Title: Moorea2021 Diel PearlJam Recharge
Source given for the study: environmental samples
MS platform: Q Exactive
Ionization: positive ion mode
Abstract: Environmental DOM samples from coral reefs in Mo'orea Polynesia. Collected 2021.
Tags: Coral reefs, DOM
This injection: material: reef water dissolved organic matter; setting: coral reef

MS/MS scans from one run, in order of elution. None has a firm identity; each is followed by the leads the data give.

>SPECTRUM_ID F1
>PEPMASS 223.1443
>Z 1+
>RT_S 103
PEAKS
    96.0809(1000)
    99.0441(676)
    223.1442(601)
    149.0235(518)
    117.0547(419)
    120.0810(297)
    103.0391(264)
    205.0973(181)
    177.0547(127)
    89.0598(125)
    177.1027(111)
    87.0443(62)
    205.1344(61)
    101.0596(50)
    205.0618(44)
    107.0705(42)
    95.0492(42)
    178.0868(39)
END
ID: Composition C12H19N2O2+; not identified further. A better scan would help confirm this.
Peak formulas, by exact mass: 223.1442 C12H19N2O2+ (precursor) | 205.1344 C12H17N2O+ loss of H2O | 177.1027 C10H13N2O+ loss of C2H6O | 120.0810 C8H10N+ | 101.0596 C5H9O2+ | 99.0441 C5H7O2+ | 96.0809 C6H10N+ | 95.0492 C6H7O+ | 87.0443 C4H7O2+

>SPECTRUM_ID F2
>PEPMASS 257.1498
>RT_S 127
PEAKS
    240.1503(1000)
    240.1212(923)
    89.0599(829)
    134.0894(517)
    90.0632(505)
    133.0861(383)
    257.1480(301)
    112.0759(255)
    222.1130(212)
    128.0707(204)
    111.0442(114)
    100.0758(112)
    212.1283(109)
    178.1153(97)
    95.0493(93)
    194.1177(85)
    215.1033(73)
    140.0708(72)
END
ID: Composition C12H21N2O4+; not identified further.

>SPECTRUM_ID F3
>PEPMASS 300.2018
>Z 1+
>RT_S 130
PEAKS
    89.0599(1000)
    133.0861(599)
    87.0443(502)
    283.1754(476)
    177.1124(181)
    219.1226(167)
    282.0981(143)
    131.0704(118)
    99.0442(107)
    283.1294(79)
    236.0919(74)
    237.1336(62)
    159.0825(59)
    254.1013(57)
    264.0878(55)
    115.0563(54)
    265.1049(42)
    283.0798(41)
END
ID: [M+NH4]+ of C12H26O7, probably Hexaethylene glycol, OCCOCCOCCOCCOCCOCCO. Class: Organooxygen compounds.
Ranked candidates for C12H26O7 [M+NH4]+: Hexaethylene glycol, OCCOCCOCCOCCOCCOCCO (90%) | not listed (10%)
Peak formulas, by exact mass: 283.1754 C12H27O7+ loss of NH3 | 237.1336 C10H21O6+ (piece *OCCOCCOCCOCCOCCO) | 219.1226 C10H19O5+ loss of C2H11NO2 | 133.0861 C6H13O3+ (piece *CCOCCOCCO) | 131.0704 C6H11O3+ | 99.0442 C5H7O2+ | 89.0599 C4H9O2+ (piece *CCOCCO) | 87.0443 C4H7O2+

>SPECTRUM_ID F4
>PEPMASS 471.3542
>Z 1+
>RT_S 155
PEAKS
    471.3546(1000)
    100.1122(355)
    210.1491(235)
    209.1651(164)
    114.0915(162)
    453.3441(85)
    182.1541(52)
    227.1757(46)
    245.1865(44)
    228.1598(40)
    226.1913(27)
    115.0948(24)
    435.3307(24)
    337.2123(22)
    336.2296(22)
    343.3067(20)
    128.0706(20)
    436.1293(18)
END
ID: [M+H]+ of C24H46N4O5; a weak lead is NCCCCCCNC(=O)CCCCC(=O)NCCCCCCNC(=O)CCCCC(=O)O or something close to it.
Ranked candidates for C24H46N4O5 [M+H]+: NCCCCCCNC(=O)CCCCC(=O)NCCCCCCNC(=O)CCCCC(=O)O (40%) | not listed (60%)
Peak formulas, by exact mass: 471.3546 C24H47N4O5+ (precursor) | 453.3441 C24H45N4O4+ loss of H2O | 343.3067 C18H39N4O2+ | 245.1865 C12H25N2O3+ | 228.1598 C12H22NO3+ | 227.1757 C12H23N2O2+ | 226.1913 C12H24N3O+ | 210.1491 C12H20NO2+ | 209.1651 C12H21N2O+ | 182.1541 C11H20NO+ | 128.0706 C6H10NO2+ | 114.0915 C6H12NO+ | 100.1122 C6H14N+

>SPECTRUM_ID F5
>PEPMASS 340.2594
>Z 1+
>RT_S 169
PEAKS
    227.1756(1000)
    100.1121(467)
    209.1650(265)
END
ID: Ion formula probably C18H34N3O3+.
Ranked candidates for C18H33N3O3 [M+H]+: O=C1CCCCCNC(=O)CCCCC(=O)NCCCCCCN1 (in silico) (11%) | O=C1CCCCCNC(=O)CCCCCNC(=O)CCCCCN1 (9%) | not listed (80%)
Peak formulas, by exact mass: 227.1756 C12H23N2O2+ | 209.1650 C12H21N2O+ | 100.1121 C6H14N+

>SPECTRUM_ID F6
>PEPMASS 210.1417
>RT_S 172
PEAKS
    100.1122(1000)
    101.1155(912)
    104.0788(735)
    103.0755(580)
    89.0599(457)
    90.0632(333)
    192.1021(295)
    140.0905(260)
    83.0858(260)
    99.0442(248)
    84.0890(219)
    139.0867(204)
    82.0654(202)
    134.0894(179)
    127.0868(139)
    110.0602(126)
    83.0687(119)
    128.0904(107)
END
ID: Composition C9H21O5+; not identified further. The selected precursor is its M+1 isotope peak.

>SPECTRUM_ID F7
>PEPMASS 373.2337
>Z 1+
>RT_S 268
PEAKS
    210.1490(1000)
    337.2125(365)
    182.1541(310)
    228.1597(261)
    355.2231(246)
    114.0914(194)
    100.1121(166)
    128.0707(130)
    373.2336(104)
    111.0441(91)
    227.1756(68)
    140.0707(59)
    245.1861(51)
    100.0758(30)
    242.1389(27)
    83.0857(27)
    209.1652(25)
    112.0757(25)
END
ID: [M+H]+ of C18H32N2O6; a weak lead is O=C(O)CCCCC(=O)NCCCCCCNC(=O)CCCCC(=O)O or something close to it. Class: Carboxylic acids and derivatives.
Ranked candidates for C18H32N2O6 [M+H]+: O=C(O)CCCCC(=O)NCCCCCCNC(=O)CCCCC(=O)O (25%) | not listed (75%)
Peak formulas, by exact mass: 373.2336 C18H33N2O6+ (precursor) | 355.2231 C18H31N2O5+ loss of H2O | 337.2125 C18H29N2O4+ loss of 2 H2O | 245.1861 C12H25N2O3+ | 228.1597 C12H22NO3+ | 227.1756 C12H23N2O2+ | 210.1490 C12H20NO2+ | 182.1541 C11H20NO+ | 140.0707 C7H10NO2+ | 128.0707 C6H10NO2+ | 114.0914 C6H12NO+ | 111.0441 C6H7O2+ | 100.1121 C6H14N+

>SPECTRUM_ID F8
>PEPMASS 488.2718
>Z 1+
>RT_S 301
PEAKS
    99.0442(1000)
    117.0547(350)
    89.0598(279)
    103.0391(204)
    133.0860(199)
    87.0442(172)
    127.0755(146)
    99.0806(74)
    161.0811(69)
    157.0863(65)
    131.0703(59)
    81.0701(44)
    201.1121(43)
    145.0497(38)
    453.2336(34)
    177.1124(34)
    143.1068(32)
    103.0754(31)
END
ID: [M+NH4]+ of C20H38O12; a weak lead is O=C(O)CCOCCOCCOCCOCCOCCOCCOCCOCCC(=O)O or something close to it.
Ranked candidates for C20H38O12 [M+NH4]+: O=C(O)CCOCCOCCOCCOCCOCCOCCOCCOCCC(=O)O (14%) | O=C(CCC(=O)OCCOCCOCCOCCO)OCCOCCOCCOCCO (3%) | not listed (83%)
Peak formulas, by exact mass: 201.1121 C10H17O4+ | 161.0811 C7H13O4+ | 157.0863 C8H13O3+ | 133.0860 C6H13O3+ | 131.0703 C6H11O3+ | 127.0755 C7H11O2+ | 117.0547 C5H9O3+ | 103.0391 C4H7O3+ | 99.0806 C6H11O+ | 99.0442 C5H7O2+ | 89.0598 C4H9O2+ | 87.0442 C4H7O2+ | 81.0701 C6H9+

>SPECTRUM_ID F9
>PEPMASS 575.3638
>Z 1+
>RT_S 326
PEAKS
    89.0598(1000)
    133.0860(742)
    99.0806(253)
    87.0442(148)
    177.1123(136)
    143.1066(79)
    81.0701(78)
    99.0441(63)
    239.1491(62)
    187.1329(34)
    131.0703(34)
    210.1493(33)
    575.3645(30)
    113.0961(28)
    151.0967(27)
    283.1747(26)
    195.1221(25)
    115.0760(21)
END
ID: Ion formula probably C26H55O13+. Class: Organooxygen compounds.
Peak formulas, by exact mass: 575.3645 C26H55O13+ (precursor) | 239.1491 C10H23O6+ | 177.1123 C8H17O4+ | 143.1066 C8H15O2+ | 133.0860 C6H13O3+ | 99.0806 C6H11O+ | 99.0441 C5H7O2+ | 89.0598 C4H9O2+ | 87.0442 C4H7O2+ | 81.0701 C6H9+

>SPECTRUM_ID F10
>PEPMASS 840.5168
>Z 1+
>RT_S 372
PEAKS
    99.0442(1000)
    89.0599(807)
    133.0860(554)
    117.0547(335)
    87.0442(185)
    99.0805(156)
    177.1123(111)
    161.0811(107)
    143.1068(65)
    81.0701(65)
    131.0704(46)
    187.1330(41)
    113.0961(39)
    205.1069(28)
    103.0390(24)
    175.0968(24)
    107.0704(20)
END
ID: Low-mass fragments fit 161.0811 C7H13O4+, 143.1068 C8H15O2+, 133.0860 C6H13O3+, 117.0547 C5H9O3+, 99.0805 C6H11O+, 99.0442 C5H7O2+, 89.0599 C4H9O2+, 87.0442 C4H7O2+, 81.0701 C6H9+.

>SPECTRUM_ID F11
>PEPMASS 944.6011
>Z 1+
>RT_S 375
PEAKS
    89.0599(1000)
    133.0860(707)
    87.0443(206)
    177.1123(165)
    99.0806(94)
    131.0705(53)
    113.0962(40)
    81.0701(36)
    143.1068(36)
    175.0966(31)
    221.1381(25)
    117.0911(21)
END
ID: Ion formula probably C42H90NO21+.
Peak formulas, by exact mass: 177.1123 C8H17O4+ | 133.0860 C6H13O3+ | 131.0705 C6H11O3+ | 113.0962 C7H13O+ | 99.0806 C6H11O+ | 89.0599 C4H9O2+ | 87.0443 C4H7O2+

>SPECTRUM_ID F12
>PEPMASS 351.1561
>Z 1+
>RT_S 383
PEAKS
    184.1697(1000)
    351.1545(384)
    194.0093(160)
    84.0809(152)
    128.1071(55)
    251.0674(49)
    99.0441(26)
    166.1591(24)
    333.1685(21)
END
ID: Likely formula C18H26N2OS2 ([M+H]+, ion C18H27N2OS2+). Class: Benzothiazoles.
Ranked candidates for C18H26N2OS2 [M+H]+: CC1(C)CC(O)CC(C)(C)N1CCSc1nc2ccccc2s1 (in silico) (21%) | not listed (79%)
Peak formulas, by exact mass: 351.1545 C18H27N2OS2+ (precursor) | 251.0674 C12H15N2S2+ | 194.0093 C9H8NS2+ | 184.1697 C11H22NO+ | 128.1071 C7H14NO+ | 84.0809 C5H10N+

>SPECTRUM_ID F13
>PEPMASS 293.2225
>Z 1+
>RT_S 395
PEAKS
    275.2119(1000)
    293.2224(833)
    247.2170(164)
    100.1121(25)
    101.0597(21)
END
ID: Likely formula C17H28N2O2 ([M+H]+, ion C17H29N2O2+).
Peak formulas, by exact mass: 293.2224 C17H29N2O2+ (precursor) | 275.2119 C17H27N2O+ loss of H2O | 247.2170 C16H27N2+ loss of CH2O2

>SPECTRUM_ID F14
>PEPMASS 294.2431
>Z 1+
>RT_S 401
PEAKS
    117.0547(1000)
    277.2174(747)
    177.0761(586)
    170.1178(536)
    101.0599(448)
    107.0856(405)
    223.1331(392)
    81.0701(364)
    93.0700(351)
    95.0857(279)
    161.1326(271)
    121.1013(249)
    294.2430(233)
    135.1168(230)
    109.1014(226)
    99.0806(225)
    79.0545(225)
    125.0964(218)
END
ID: Ion formula probably C18H32NO2+.
Ranked candidates: 19-Nor-5-androstenediol, CC12CCC3C4CCC(O)CC4=CCC3C1CCC2O as [M+NH4]+ (6%) | CC12CCC3C(CCC4NC(O)CCC43C)C1CCC2O as [M+H]+ (4%) | 18-aminooctadeca-9,12,15-trienoic acid, NCCC=CCC=CCC=CCCCCCCCC(=O)O as [M+H]+ (4%) | not listed (86%)
Peak formulas, by exact mass: 294.2430 C18H32NO2+ (precursor) | 277.2174 C18H29O2+ loss of NH3 | 170.1178 C9H16NO2+ | 161.1326 C12H17+ | 135.1168 C10H15+ | 125.0964 C8H13O+ | 121.1013 C9H13+ | 109.1014 C8H13+ | 107.0856 C8H11+ | 101.0599 C5H9O2+ | 99.0806 C6H11O+ | 95.0857 C7H11+ | 93.0700 C7H9+ | 81.0701 C6H9+ | 79.0545 C6H7+

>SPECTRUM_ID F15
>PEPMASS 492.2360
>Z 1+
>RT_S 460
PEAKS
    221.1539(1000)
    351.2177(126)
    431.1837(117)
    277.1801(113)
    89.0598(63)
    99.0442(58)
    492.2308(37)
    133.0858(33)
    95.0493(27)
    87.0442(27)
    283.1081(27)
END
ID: Neutral losses: C2H8NO4P to 351.2177. Low-mass fragments fit 99.0442 C5H7O2+, 89.0598 C4H9O2+.

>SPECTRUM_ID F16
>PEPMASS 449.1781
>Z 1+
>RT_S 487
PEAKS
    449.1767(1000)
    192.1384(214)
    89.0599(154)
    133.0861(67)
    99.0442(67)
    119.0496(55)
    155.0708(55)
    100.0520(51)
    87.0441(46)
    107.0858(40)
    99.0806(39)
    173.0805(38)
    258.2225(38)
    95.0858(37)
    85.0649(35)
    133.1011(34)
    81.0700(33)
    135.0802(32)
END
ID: Likely formula C21H30O9 ([M+Na]+, ion C21H30NaO9+). Class: Benzene and substituted derivatives. This ion alone may not settle the call.
Peak formulas, by exact mass: 449.1767 C21H30NaO9+ (precursor) | 173.0805 C8H13O4+ | 155.0708 C8H11O3+ | 135.0802 C9H11O+ | 133.1011 C10H13+ | 133.0861 C6H13O3+ | 119.0496 C8H7O+ | 107.0858 C8H11+ | 99.0806 C6H11O+ | 99.0442 C5H7O2+ | 95.0858 C7H11+ | 89.0599 C4H9O2+ | 87.0441 C4H7O2+ | 85.0649 C5H9O+ | 81.0700 C6H9+

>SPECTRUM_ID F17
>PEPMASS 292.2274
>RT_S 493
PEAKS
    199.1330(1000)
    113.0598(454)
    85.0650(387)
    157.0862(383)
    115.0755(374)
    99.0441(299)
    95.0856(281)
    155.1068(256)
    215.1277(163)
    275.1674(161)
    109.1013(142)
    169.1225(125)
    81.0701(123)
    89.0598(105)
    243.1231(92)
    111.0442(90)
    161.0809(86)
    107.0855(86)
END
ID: Ion formula probably C18H30NO2+.
Peak formulas, by exact mass: 169.1225 C10H17O2+ | 155.1068 C9H15O2+ | 115.0755 C6H11O2+ | 113.0598 C6H9O2+ | 111.0442 C6H7O2+ | 109.1013 C8H13+ | 107.0855 C8H11+ | 99.0441 C5H7O2+ | 95.0856 C7H11+ | 85.0650 C5H9O+ | 81.0701 C6H9+

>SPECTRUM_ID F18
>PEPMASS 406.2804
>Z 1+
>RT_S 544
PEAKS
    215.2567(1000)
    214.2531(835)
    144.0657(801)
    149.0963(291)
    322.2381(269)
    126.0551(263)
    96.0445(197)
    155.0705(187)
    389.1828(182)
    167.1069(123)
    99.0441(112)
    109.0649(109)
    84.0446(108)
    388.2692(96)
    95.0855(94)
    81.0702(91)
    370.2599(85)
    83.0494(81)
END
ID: Ion formula probably C20H40NO7+.
Ranked candidates for C20H39NO7 [M+H]+: CCCCCCCCCCCC(O)CC(=O)NC1C(O)OC(CO)C(O)C1O (in silico) (8%) | CCCCCCCCCCCC(O)CC(=O)OC1C(N)C(O)OC(CO)C1O (5%) | CCCCCCCCCCCC(O)CC(=O)NC(C=O)C(O)C(O)C(O)CO (4%) | not listed (83%)
Peak formulas, by exact mass: 388.2692 C20H38NO6+ loss of H2O | 370.2599 C20H36NO5+ loss of 2 H2O | 322.2381 C19H32NO3+ loss of CH8O4 | 214.2531 C14H32N+ | 167.1069 C10H15O2+ | 155.0705 C8H11O3+ | 149.0963 C10H13O+ | 144.0657 C6H10NO3+ | 126.0551 C6H8NO2+ | 109.0649 C7H9O+ | 99.0441 C5H7O2+ | 96.0445 C5H6NO+ | 95.0855 C7H11+ | 84.0446 C4H6NO+ | 83.0494 C5H7O+ | 81.0702 C6H9+

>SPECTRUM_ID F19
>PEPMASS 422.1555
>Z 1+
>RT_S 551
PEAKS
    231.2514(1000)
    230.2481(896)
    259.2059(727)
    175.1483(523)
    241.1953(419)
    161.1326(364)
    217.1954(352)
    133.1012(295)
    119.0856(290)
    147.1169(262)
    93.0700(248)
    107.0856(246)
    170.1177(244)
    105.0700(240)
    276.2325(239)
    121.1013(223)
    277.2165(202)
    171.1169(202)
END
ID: Low-mass fragments fit 171.1169 C13H15+, 170.1177 C9H16NO2+, 161.1326 C12H17+, 147.1169 C11H15+, 133.1012 C10H13+, 121.1013 C9H13+, 119.0856 C9H11+, 107.0856 C8H11+, 105.0700 C8H9+, 93.0700 C7H9+.

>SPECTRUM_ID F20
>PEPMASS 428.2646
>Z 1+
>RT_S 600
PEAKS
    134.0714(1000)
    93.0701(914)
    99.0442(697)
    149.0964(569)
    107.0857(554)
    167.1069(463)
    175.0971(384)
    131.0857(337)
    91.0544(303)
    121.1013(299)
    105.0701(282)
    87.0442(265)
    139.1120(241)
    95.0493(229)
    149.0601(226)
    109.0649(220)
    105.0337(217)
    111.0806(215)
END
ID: Ion formula probably C22H38NO7+.
Peak formulas, by exact mass: 175.0971 C8H15O4+ | 167.1069 C10H15O2+ | 149.0964 C10H13O+ | 149.0601 C9H9O2+ | 139.1120 C9H15O+ | 131.0857 C10H11+ | 121.1013 C9H13+ | 111.0806 C7H11O+ | 109.0649 C7H9O+ | 107.0857 C8H11+ | 105.0701 C8H9+ | 105.0337 C7H5O+ | 99.0442 C5H7O2+ | 95.0493 C6H7O+ | 93.0701 C7H9+ | 91.0544 C7H7+ | 87.0442 C4H7O2+

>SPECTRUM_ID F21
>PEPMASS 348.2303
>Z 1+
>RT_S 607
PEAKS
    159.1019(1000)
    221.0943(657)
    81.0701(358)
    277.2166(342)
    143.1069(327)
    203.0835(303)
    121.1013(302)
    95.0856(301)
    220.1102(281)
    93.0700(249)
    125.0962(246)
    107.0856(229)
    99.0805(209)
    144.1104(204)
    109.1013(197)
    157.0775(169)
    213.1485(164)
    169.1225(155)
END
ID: Ranked ion formulas (unconfirmed): C17H35NO4P+, score 0.11. Low-mass fragments fit 169.1225 C10H17O2+, 159.1019 C8H15O3+, 143.1069 C8H15O2+, 125.0962 C8H13O+, 121.1013 C9H13+, 109.1013 C8H13+, 107.0856 C8H11+, 99.0805 C6H11O+, 95.0856 C7H11+, 93.0700 C7H9+, 81.0701 C6H9+.

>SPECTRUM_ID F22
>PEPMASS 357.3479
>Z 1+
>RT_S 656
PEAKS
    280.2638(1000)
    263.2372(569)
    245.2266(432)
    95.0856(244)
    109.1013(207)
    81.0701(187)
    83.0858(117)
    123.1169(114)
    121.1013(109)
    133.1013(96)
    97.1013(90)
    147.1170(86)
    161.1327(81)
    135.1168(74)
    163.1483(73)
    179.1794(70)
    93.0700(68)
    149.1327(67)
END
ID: Ranked ion formulas (unconfirmed): C21H45N2O2+, score 0.44. Low-mass fragments fit 149.1327 C11H17+, 147.1170 C11H15+, 135.1168 C10H15+, 133.1013 C10H13+, 123.1169 C9H15+, 121.1013 C9H13+, 109.1013 C8H13+, 97.1013 C7H13+, 95.0856 C7H11+, 93.0700 C7H9+, 83.0858 C6H11+, 81.0701 C6H9+.

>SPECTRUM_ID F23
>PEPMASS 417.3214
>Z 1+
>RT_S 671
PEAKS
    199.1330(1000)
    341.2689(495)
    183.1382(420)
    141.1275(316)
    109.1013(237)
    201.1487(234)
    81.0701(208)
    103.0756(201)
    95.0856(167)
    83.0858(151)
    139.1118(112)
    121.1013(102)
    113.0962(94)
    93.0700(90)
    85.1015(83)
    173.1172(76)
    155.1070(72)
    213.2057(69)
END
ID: Ion formula probably C23H45O6+. This ion alone may not settle the call.
Peak formulas, by exact mass: 341.2689 C20H37O4+ loss of C3H8O2 | 201.1487 C11H21O3+ | 199.1330 C11H19O3+ | 183.1382 C11H19O2+ | 173.1172 C9H17O3+ | 155.1070 C9H15O2+ | 141.1275 C9H17O+ | 139.1118 C9H15O+ | 121.1013 C9H13+ | 113.0962 C7H13O+ | 109.1013 C8H13+ | 103.0756 C5H11O2+ | 95.0856 C7H11+ | 93.0700 C7H9+ | 85.1015 C6H13+ | 83.0858 C6H11+ | 81.0701 C6H9+

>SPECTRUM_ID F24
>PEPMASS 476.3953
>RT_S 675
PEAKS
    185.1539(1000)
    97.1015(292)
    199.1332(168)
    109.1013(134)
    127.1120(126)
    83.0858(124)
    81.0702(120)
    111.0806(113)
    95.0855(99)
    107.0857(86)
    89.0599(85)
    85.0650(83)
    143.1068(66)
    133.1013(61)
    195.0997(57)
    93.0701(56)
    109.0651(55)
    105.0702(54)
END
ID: Ion formula probably C26H54NO6+.
Peak formulas, by exact mass: 199.1332 C11H19O3+ | 185.1539 C11H21O2+ | 143.1068 C8H15O2+ | 133.1013 C10H13+ | 127.1120 C8H15O+ | 111.0806 C7H11O+ | 109.1013 C8H13+ | 109.0651 C7H9O+ | 107.0857 C8H11+ | 105.0702 C8H9+ | 97.1015 C7H13+ | 95.0855 C7H11+ | 93.0701 C7H9+ | 85.0650 C5H9O+ | 83.0858 C6H11+ | 81.0702 C6H9+

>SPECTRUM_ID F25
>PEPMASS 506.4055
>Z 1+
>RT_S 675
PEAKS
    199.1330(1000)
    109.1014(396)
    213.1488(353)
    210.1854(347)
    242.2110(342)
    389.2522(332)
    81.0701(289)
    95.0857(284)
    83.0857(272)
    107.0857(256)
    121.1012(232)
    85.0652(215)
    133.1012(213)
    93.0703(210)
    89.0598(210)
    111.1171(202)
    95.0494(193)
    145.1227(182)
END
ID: Ion formula probably C27H56NO7+.
Peak formulas, by exact mass: 242.2110 C14H28NO2+ | 213.1488 C12H21O3+ | 210.1854 C13H24NO+ | 199.1330 C11H19O3+ | 145.1227 C8H17O2+ | 133.1012 C10H13+ | 121.1012 C9H13+ | 111.1171 C8H15+ | 109.1014 C8H13+ | 107.0857 C8H11+ | 95.0857 C7H11+ | 95.0494 C6H7O+ | 93.0703 C7H9+ | 85.0652 C5H9O+ | 83.0857 C6H11+ | 81.0701 C6H9+
